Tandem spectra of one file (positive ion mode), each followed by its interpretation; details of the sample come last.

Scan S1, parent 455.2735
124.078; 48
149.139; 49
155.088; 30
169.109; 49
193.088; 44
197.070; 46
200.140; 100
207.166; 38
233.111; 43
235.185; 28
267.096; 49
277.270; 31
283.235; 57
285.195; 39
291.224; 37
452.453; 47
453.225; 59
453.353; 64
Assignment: Tentative composition C26H40NaO5+. This ion alone may not settle the call. Much of the strong signal is not assigned to this ion. Eluted at 494 s.

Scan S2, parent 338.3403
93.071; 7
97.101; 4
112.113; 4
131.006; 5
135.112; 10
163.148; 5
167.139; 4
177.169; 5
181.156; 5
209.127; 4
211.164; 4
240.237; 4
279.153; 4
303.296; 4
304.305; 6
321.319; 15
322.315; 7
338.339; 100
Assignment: Ion formula C22H44NO+; adduct and structure open. A better scan would help confirm this. Eluted at 508 s.

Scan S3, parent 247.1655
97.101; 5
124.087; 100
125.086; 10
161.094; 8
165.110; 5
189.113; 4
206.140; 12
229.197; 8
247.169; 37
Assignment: Tentative composition C12H19N6+. Eluted at 489 s.
Fragment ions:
  m/z 97.101 C7H13+ (C5H6N6 lost)
  m/z 124.087 C6H10N3+ (C6H9N3 lost)
  m/z 189.113 C10H13N4+ (C2H6N2 lost)
  m/z 206.140 C10H16N5+ (C2H3N lost)

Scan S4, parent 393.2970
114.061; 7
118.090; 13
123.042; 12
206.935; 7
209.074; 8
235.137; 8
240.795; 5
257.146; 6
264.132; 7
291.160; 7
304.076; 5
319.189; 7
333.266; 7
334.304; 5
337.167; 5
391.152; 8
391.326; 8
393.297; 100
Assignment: Tentative composition C22H42NaO4+. This ion alone may not settle the call. Eluted at 521 s.

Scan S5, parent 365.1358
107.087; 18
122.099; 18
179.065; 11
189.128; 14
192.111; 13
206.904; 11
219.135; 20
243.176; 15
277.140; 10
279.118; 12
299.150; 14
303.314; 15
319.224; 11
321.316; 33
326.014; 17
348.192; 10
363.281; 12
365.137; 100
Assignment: Tentative composition C20H22NaO5+. This ion alone may not settle the call. Eluted at 521 s.

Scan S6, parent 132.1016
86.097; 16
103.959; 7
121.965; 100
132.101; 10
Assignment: Likely formula C6H13NO2 ([M+H]+, ion C6H14NO2+). Much of the strong signal is not assigned to this ion. Eluted at 499 s.

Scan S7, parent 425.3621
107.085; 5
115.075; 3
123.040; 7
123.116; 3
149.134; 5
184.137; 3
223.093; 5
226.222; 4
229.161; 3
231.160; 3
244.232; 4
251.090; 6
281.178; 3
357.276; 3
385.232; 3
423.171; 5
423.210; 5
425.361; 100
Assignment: Tentative composition C26H49O4+. A better scan would help confirm this. Eluted at 520 s.

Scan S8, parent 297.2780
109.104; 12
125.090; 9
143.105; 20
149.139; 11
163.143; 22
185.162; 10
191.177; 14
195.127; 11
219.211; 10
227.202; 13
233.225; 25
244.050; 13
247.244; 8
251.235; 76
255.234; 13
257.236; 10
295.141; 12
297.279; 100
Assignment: Likely formula C19H36O2 ([M+H]+, ion C19H37O2+). Eluted at 515 s.

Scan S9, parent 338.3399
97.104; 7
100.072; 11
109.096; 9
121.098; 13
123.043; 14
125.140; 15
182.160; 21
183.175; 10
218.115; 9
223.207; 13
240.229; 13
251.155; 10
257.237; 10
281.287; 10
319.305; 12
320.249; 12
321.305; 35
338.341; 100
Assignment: Ion formula C22H44NO+; adduct and structure open. A better scan would help confirm this. Eluted at 510 s.

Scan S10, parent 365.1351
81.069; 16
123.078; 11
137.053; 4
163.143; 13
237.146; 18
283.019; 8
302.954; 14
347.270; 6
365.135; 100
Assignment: Tentative composition C20H22NaO5+. Eluted at 523 s.

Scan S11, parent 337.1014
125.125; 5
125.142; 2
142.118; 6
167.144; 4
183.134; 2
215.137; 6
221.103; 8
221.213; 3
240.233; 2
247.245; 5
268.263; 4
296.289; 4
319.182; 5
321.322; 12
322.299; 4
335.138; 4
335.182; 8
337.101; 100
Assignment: Tentative composition C18H18NaO5+. A better scan would help confirm this. Eluted at 512 s.

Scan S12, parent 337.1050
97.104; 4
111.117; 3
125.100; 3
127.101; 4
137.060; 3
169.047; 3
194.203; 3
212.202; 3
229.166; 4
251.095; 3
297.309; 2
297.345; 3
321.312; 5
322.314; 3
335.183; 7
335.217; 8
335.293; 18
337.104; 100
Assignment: Tentative composition C18H18NaO5+. A better scan would help confirm this. Eluted at 519 s.

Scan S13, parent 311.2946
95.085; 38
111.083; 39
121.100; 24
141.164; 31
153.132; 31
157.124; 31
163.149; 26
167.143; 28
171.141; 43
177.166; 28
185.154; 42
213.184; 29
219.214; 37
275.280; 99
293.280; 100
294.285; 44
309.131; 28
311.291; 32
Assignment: Ion formula C20H39O2+; adduct and structure open. Much of the strong signal is not assigned to this ion. Eluted at 498 s.

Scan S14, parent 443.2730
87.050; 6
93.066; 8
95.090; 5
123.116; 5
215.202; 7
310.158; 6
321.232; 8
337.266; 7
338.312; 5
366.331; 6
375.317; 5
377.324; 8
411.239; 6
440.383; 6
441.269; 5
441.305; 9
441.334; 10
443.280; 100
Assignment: Tentative composition C25H40NaO5+. This ion alone may not settle the call. Eluted at 500 s.

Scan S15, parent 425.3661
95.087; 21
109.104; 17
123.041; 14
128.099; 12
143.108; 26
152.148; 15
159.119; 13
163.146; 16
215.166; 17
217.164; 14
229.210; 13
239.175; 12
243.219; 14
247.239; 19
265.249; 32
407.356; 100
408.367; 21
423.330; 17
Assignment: Neutral losses: H2O to 407.356. By mass alone: 143.108 C8H15O2+. Eluted at 514 s.

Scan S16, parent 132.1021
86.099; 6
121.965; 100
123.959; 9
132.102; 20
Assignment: Ion formula C6H14NO2+; adduct and structure open. A better scan would help confirm this. Much of the strong signal is not assigned to this ion. Eluted at 521 s.

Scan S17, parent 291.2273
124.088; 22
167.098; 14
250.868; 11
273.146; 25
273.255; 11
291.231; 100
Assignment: Tentative composition C17H32NaO2+. This ion alone may not settle the call. Eluted at 489 s.

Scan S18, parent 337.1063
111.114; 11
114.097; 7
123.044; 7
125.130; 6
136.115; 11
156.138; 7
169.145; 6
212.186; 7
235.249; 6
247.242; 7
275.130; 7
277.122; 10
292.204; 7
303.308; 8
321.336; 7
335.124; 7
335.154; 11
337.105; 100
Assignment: Tentative composition C18H18NaO5+. A better scan would help confirm this. Eluted at 511 s.

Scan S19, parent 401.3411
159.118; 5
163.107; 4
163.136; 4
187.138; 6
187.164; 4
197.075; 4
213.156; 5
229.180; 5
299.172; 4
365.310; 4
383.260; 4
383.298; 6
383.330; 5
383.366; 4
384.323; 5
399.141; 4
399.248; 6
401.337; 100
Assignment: Tentative composition C27H45O2+. Eluted at 491 s.

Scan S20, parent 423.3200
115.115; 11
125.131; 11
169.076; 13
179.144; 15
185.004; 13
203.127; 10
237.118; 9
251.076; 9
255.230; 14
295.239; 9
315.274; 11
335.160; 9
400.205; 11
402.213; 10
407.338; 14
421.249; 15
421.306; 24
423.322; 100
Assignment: Tentative composition C27H44NaO2+. This ion alone may not settle the call. Eluted at 495 s.

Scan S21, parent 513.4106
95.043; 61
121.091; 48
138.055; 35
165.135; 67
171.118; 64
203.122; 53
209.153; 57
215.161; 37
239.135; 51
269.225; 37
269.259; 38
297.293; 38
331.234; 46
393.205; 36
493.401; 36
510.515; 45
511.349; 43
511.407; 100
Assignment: Tentative composition C28H58NaO6+. This ion alone may not settle the call. Eluted at 518 s.

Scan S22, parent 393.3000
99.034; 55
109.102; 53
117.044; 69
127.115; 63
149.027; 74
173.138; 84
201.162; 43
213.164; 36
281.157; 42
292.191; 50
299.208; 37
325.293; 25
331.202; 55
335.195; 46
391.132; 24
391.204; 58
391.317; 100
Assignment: Tentative composition C24H41O4+. A better scan would help confirm this. Eluted at 514 s.

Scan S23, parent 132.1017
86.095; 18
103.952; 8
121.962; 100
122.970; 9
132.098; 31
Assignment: Ion formula C6H14NO2+; adduct and structure open. A better scan would help confirm this. Much of the strong signal is not assigned to this ion. Eluted at 500 s.

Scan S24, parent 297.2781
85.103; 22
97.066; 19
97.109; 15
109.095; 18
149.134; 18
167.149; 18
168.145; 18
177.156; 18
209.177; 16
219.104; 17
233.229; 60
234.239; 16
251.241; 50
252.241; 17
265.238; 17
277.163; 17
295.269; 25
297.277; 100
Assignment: Tentative composition C19H37O2+. Much of the strong signal is not assigned to this ion. Eluted at 516 s.

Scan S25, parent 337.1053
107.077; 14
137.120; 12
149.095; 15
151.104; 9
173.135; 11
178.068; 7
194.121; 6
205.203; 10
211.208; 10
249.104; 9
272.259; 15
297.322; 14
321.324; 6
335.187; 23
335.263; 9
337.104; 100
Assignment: Tentative composition C18H18NaO5+. A better scan would help confirm this. Eluted at 516 s.

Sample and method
Source: Homo sapiens
Mass spectrometer: maXis
Preparation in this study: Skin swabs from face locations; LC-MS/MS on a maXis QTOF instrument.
Sample metadata: time: day 14, 88 hours after use; material: facial skin swab; treatment: Colgate facial cleanser
Title: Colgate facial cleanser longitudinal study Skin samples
